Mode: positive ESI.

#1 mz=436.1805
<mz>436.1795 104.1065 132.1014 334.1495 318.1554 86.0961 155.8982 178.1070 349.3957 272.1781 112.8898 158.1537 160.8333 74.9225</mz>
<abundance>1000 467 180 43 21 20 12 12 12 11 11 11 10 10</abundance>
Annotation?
Tentative formulas, best first: C18H30NO11+ (score 0.87, explains 68%). Small ions: 132.1014 C6H14NO2+, 104.1065 C5H14NO+. Often a marker: 104.1065 (choline); isomers are possible. Retention 106 s.

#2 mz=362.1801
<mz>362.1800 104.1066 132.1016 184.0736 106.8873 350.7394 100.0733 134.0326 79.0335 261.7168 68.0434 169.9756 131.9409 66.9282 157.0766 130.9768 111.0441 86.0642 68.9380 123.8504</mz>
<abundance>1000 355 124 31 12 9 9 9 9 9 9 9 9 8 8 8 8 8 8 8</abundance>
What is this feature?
Small ions: 132.1016 C6H14NO2+, 104.1066 C5H14NO+. Often a marker: 104.1066 (choline); isomers are possible. Retention 98 s.

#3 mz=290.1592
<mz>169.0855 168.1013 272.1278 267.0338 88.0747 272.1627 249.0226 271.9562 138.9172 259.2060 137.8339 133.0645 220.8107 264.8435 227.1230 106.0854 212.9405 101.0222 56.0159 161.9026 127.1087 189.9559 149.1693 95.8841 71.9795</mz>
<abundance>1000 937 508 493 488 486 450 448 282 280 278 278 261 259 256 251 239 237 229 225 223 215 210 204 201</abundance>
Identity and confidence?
Composition C13H24NO6+; not identified further. A better scan would help confirm this. Retention 201 s.

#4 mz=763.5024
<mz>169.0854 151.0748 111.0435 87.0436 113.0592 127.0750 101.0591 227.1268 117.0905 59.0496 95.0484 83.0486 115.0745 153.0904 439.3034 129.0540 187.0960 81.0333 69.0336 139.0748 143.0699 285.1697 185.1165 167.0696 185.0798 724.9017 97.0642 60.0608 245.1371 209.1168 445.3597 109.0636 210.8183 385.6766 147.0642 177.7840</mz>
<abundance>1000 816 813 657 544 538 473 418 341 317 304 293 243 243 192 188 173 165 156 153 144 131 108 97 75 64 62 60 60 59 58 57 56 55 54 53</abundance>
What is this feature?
Small ions: 143.0699 C7H11O3+, 129.0540 C6H9O3+, 127.0750 C7H11O2+, 117.0905 C6H13O2+, 113.0592 C6H9O2+, 111.0435 C6H7O2+, 101.0591 C5H9O2+, 97.0642 C6H9O+, 95.0484 C6H7O+, 87.0436 C4H7O2+, 83.0486 C5H7O+, 81.0333 C5H5O+, 69.0336 C4H5O+. Retention 358 s.

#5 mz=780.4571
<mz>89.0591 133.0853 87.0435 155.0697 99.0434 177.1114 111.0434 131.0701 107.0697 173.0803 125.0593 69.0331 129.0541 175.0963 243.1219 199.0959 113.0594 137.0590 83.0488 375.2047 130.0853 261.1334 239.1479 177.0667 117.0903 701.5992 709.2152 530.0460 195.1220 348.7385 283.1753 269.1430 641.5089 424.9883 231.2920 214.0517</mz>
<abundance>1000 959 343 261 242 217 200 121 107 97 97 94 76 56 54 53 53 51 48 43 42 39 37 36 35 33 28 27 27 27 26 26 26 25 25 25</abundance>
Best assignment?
Small ions: 173.0803 C8H13O4+, 155.0697 C8H11O3+, 133.0853 C6H13O3+, 131.0701 C6H11O3+, 129.0541 C6H9O3+, 125.0593 C7H9O2+, 113.0594 C6H9O2+, 111.0434 C6H7O2+, 107.0697 C4H11O3+, 99.0434 C5H7O2+, 89.0591 C4H9O2+, 87.0435 C4H7O2+, 69.0331 C4H5O+. Often a marker: 133.0853 (polyethylene glycol unit), 89.0591 (polyethylene glycol unit); isomers are possible. Retention 269 s.

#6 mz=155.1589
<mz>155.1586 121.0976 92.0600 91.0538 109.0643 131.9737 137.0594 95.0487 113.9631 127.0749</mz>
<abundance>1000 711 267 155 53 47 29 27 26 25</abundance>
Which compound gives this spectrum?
Not annotated. Retention 183 s.

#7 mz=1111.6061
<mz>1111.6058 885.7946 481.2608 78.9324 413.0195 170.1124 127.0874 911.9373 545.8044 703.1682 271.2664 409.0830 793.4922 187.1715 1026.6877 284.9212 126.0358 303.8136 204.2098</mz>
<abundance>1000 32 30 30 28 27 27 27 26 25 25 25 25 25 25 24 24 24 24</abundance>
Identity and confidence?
Ion formula probably C48H96NaO26+. This ion alone may not settle the call. Retention 282 s.

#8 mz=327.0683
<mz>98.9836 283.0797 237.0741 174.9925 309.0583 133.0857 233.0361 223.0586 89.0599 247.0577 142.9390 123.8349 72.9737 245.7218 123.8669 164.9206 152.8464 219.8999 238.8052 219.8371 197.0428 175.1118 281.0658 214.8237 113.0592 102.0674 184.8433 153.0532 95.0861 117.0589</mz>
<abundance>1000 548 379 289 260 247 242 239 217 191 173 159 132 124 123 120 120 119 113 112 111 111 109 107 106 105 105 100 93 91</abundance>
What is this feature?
Losses from the precursor: H2O to 309.0583. Small ions: 133.0857 C6H13O3+, 113.0592 C6H9O2+, 89.0599 C4H9O2+. Often a marker: 133.0857 (polyethylene glycol unit), 89.0599 (polyethylene glycol unit); isomers are possible. Retention 40 s.

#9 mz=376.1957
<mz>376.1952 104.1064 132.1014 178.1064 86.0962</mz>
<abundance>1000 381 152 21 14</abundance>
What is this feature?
Tentative formulas, best first: C17H30NO8+ (score 0.93, explains 57%). Under C17H30NO8+: main product ions: 178.1064 C7H16NO4+, 132.1014 C6H14NO2+, 104.1064 C5H14NO+. Retention 126 s.

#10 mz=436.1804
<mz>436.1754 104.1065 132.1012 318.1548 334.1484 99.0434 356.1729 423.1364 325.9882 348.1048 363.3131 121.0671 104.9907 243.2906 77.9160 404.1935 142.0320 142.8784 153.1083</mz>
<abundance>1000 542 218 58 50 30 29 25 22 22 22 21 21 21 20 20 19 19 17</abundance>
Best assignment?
Small ions: 132.1012 C6H14NO2+, 104.1065 C5H14NO+, 99.0434 C5H7O2+. Often a marker: 104.1065 (choline); isomers are possible. Retention 39 s.

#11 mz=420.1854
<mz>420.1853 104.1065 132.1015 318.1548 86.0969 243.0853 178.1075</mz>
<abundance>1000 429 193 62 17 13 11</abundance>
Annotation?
Small ions: 132.1015 C6H14NO2+, 104.1065 C5H14NO+. Often a marker: 104.1065 (choline); isomers are possible. Retention 101 s.

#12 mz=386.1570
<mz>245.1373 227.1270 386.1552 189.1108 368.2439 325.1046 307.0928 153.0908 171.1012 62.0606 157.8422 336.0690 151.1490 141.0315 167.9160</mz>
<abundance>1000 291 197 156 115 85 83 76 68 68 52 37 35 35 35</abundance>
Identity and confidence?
Ion formula probably C14H29NO9P+. Confidence 0.80. Retention 207 s.
Fragment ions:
62.0606 C2H8NO+
153.0908 C9H13O2+
171.1012 C9H15O3+
189.1108 C9H17O4+
227.1270 C12H19O4+
245.1373 C12H21O5+
307.0928 C12H20O7P+
325.1046 C12H22O8P+
386.1552 C14H29NO9P+ precursor

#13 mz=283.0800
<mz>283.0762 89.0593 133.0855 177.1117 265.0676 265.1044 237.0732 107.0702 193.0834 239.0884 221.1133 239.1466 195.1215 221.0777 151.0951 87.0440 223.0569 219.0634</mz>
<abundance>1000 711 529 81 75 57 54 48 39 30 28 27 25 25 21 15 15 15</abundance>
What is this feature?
Small ions: 133.0855 C6H13O3+, 107.0702 C4H11O3+, 89.0593 C4H9O2+. Often a marker: 133.0855 (polyethylene glycol unit), 89.0593 (polyethylene glycol unit); isomers are possible. Retention 146 s.

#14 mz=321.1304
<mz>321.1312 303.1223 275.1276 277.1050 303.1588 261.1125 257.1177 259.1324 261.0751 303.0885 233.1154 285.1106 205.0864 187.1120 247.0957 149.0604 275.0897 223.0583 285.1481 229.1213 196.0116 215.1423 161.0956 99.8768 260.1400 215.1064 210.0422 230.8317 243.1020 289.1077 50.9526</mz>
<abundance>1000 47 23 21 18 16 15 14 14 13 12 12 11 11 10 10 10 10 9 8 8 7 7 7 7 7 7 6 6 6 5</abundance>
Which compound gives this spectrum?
Ion formula probably C15H22NaO6+. A better scan would help confirm this. Retention 237 s.

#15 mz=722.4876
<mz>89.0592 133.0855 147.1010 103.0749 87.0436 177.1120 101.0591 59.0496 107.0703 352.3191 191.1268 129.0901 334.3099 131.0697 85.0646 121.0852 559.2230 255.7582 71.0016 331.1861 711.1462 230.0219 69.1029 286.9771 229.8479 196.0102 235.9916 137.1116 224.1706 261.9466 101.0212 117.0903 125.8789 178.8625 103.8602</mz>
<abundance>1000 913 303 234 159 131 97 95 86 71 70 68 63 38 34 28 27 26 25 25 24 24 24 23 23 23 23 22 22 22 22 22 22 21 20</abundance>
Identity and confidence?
Small ions: 147.1010 C7H15O3+, 133.0855 C6H13O3+, 107.0703 C4H11O3+, 103.0749 C5H11O2+, 101.0591 C5H9O2+, 89.0592 C4H9O2+, 87.0436 C4H7O2+. Often a marker: 133.0855 (polyethylene glycol unit), 89.0592 (polyethylene glycol unit); isomers are possible. Retention 359 s.

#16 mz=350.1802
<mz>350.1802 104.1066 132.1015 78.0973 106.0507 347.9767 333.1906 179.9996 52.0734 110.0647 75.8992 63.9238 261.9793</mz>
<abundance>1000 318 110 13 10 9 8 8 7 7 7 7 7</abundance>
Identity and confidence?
Ion formula probably C15H28NO8+. This ion alone may not settle the call. Confidence 0.62. Retention 56 s.
Fragment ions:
104.1066 C5H14NO+
132.1015 C6H14NO2+
350.1802 C15H28NO8+ precursor

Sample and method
Source given for the study: environmental samples
Mass spectrometer: LTQ Orbitrap Elite
Material: sea spray aerosol on filter
Study: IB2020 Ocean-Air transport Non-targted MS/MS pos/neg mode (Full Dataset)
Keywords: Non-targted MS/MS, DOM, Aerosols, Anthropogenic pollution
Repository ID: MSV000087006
